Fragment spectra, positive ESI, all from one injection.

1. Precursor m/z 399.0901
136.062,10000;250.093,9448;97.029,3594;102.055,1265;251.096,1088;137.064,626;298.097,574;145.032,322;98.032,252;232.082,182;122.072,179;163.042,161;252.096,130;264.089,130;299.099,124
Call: Fragments with one fitting formula: 136.062 C5H6N5+, 102.055 C4H8NO2+, 97.029 C5H5O2+. Often a marker: 136.062 (protonated adenine); isomers are possible. Candidate ion formulas, none certain: C13H15N6O9+ (71% of fragment height). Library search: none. RT = 0.3 min

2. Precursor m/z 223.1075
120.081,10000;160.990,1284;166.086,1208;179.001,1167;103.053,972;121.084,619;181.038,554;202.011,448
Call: Assigned ions: 166.086 C9H12NO2+, 120.081 C8H10N+. Tentatively Glycyl-phenylalanine, NCC(=O)NC(Cc1ccccc1)C(=O)O or a related isomer (C11H14N2O3, [M+H]+). (p = 0.53). RT = 2.0 min.
Candidates for C11H14N2O3 [M+H]+, with the chance of each: Glycyl-phenylalanine, NCC(=O)NC(Cc1ccccc1)C(=O)O, p=0.48; 2-(methylcarbamoylamino)-3-phenylpropanoic acid, CNC(=O)NC(Cc1ccccc1)C(=O)O, p=0.04; something else, p=0.48

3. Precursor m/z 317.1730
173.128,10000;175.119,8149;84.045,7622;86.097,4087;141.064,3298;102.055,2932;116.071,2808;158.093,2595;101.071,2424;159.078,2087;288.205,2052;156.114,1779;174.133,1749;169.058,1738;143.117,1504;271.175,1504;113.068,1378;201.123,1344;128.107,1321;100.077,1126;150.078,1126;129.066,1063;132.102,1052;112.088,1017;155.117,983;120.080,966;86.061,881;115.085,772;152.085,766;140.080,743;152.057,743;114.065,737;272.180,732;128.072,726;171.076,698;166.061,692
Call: Fragments with one fitting formula: 102.055 C4H8NO2+, 86.097 C5H12N+, 84.045 C4H6NO+. Often a marker: 86.097 (leucine or isoleucine immonium), 84.045 (glutamate or glutamine fragment); isomers are possible. Formula: undetermined. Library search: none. RT = 2.3 min

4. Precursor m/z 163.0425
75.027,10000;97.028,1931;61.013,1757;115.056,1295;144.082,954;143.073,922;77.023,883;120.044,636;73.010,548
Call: Tentative composition C6H11O3S+. The call may need more than this one scan. (p = 0.84). RT = 2.6 min.
Candidates for C6H10O3S [M+H]+, with the chance of each: 5-methylsulfanyl-3-oxopentanoic acid, CSCCC(=O)CC(=O)O, p=0.35; 1,2-dihydroxy-5-(methylthio)pent-1-en-3-one, CSCCC(=O)C(O)=CO, p=0.06; something else, p=0.59

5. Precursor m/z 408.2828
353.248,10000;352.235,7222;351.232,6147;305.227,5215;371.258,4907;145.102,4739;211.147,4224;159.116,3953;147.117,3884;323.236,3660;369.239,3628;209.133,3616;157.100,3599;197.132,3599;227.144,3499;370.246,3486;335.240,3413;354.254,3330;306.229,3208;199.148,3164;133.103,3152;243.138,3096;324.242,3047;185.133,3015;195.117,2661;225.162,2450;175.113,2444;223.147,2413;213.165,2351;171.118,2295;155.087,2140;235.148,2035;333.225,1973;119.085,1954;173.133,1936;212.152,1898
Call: The ion is C24H39O5+. The selected precursor is its M+1 isotope peak. RT = 4.8 min

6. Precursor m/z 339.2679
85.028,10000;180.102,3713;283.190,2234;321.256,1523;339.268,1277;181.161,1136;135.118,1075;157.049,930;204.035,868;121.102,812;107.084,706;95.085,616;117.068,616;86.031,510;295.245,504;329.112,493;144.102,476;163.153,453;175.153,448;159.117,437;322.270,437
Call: Tentative composition C24H35O+. Possibly formed in the source. Much of the strong signal is not assigned to this ion. RT = 5.4 min

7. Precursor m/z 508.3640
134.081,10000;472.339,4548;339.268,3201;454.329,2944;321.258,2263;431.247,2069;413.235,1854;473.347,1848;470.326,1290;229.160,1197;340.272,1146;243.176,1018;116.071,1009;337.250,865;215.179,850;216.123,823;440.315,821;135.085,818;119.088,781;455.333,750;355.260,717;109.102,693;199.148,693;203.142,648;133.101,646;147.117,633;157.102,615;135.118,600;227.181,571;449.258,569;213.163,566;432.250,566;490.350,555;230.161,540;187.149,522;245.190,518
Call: Fragments: 229.160 C16H21O+, 134.081 C5H12NO3+. Likely formula C29H49NO6 ([M+H]+, ion C29H50NO6+). RT = 5.7 min

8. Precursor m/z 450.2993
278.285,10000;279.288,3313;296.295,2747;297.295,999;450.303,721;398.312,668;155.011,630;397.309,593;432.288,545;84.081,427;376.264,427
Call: Main product ions: 432.288 C22H43NO5P+, 296.295 C19H38NO+, 278.285 C19H36N+, 155.011 C3H8O5P+, 84.081 C5H10N+. Tentative composition C22H45NO6P+. (p = 0.77). RT = 6.6 min

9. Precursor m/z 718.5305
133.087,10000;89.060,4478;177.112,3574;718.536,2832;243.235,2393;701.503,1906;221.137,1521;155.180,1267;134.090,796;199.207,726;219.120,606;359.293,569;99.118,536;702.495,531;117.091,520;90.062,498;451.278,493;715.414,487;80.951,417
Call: Fragments with one fitting formula: 155.180 C11H23+, 133.087 C6H13O3+, 89.060 C4H9O2+. Often a marker: 133.087 (polyethylene glycol unit), 89.060 (polyethylene glycol unit); isomers are possible. Formula: undetermined. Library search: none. RT = 7.1 min

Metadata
Organism: Acinonyx jubatus
Instrument: maXis
Run details: treatment: original diet (Special Beef); method: C18 positive ESI maXis; material: feces; health: unhealthy
Data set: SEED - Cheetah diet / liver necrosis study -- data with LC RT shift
